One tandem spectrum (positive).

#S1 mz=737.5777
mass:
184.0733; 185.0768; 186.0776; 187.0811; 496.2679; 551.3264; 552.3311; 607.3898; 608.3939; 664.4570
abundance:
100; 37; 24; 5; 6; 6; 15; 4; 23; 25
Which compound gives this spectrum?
Ion formula probably C39H82N2O8P+. Another ion of the same compound would help confirm this. The spectrum may be mixed. RT 7.5 min. Collision energy 21.

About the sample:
Species: Homo sapiens; human cytomegalovirus
MS platform: Thermo Orbitrap Exploris 240
Study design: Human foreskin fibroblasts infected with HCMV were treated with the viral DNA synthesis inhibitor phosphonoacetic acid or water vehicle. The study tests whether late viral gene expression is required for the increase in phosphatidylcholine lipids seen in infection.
Sample: treatment: HCMV infection with vehicle (water); time: 72 hours post infection; strain: primary human foreskin fibroblasts (HFF); material: cultured primary fibroblast cells; method: positive mode, reversed phase C18
Title: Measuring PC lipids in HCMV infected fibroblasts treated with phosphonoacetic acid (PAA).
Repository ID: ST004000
